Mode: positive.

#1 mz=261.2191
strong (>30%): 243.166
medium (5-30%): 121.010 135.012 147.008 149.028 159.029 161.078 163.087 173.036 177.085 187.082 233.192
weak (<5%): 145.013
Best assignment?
Best ion formula, uncertain: C18H29O+. This scan alone may not settle the call. Some main peaks are unassigned, so the spectrum may be mixed. Retention time: 1152 s.

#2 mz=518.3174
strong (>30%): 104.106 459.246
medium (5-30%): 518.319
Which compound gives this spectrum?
Neutral losses: C3H9N to 459.246. Assigned ions: 459.246 C21H41NaO7P+, 104.106 C5H14NO+. Likely the lipid LPC 16:0 (C24H50NO7P, [M+Na]+). (p = 0.73). Retention time: 1146 s.

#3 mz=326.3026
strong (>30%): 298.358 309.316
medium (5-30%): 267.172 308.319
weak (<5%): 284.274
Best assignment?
Composition C20H40NO2+; not identified further. Some main peaks are unassigned, so the spectrum may be mixed. Retention time: 1157 s.

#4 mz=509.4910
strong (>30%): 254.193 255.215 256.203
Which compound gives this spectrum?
Best ion formula, uncertain: C32H63N2O2+. What was isolated is the M+2 isotope of that ion. Retention time: 1186 s.

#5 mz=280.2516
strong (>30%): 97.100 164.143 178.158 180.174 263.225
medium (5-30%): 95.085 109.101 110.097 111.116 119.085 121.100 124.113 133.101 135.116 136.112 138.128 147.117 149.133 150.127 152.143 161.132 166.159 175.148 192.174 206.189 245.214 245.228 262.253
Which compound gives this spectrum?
No confident formula. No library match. Retention time: 1162 s.

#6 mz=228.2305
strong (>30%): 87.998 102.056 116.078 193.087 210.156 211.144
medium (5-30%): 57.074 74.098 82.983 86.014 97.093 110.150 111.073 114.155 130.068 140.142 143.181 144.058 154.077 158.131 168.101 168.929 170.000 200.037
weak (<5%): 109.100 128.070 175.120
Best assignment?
Best ion formula, uncertain: C14H30NO+. Some main peaks are unassigned, so the spectrum may be mixed. Retention time: 1186 s.

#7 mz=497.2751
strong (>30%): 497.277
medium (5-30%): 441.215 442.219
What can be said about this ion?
Neutral losses: C4H8 to 441.215. [M+Na]+ of C28H43O4P; best candidate, uncertain: bis(2,4-ditert-butylphenyl) hydrogen phosphate, CC(C)(C)c1ccc(OP(=O)(O)Oc2ccc(C(C)(C)C)cc2C(C)(C)C)c(C(C)(C)C)c1. Another ion of the same compound would help confirm this. (p = 0.51). Retention time: 1176 s.

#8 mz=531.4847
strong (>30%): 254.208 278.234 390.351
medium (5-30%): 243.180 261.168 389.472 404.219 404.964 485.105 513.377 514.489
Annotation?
Best ion formula, uncertain: C34H63N2O2+. This scan alone may not settle the call. Retention time: 1184 s.

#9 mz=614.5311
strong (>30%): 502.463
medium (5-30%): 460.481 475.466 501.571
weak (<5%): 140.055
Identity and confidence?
Likely inorganic or metal-containing ion. This scan alone may not settle the call. (p = 0.78). Retention time: 1166 s.

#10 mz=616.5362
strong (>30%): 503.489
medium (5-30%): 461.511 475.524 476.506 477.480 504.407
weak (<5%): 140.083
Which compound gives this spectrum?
Likely inorganic or metal-containing ion. This scan alone may not settle the call. (p = 0.71). Retention time: 1153 s.

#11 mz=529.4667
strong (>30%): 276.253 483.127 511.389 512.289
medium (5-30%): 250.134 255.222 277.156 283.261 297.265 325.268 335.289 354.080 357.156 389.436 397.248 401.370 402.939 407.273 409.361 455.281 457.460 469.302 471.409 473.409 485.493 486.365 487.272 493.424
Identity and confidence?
Best ion formula, uncertain: C32H62N2NaO2+. Another ion of the same compound would help confirm this. Retention time: 1182 s.

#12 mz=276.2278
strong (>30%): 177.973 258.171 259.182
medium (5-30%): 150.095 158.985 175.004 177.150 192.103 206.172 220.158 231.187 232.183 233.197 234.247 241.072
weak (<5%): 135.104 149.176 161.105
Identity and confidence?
Composition C16H31NNaO+; not identified further. Another ion of the same compound would help confirm this. Some main peaks are unassigned, so the spectrum may be mixed. Retention time: 1181 s.

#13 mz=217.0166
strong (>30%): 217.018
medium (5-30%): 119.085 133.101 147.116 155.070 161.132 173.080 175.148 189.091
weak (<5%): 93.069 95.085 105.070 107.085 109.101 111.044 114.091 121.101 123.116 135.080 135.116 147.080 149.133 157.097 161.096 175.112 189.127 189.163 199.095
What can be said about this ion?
Small ions: 111.044 C6H7O2+, 93.069 C7H9+. No confident formula. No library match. Retention time: 1147 s.

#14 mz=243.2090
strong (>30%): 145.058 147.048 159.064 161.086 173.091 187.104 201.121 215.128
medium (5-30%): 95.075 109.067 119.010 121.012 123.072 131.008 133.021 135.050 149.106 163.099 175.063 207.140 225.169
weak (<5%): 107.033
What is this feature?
Composition C18H27+; not identified further. This scan alone may not settle the call. Some main peaks are unassigned, so the spectrum may be mixed. Retention time: 1158 s.

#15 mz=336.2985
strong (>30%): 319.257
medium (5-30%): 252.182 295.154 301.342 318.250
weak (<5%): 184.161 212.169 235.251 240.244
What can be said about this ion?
Best ion formula, uncertain: C20H38N3O+. This scan alone may not settle the call. Some main peaks are unassigned, so the spectrum may be mixed. Retention time: 1161 s.

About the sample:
Organism or sample type: Homo sapiens
Acquired on: LTQ Orbitrap Velos
Preparation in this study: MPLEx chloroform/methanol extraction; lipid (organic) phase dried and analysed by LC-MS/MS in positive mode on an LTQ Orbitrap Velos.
Sample: treatment: icMERS-CoV infection; method: lipidomics, positive mode; material: Calu-3 2B4 cells; time: 18 hours
Data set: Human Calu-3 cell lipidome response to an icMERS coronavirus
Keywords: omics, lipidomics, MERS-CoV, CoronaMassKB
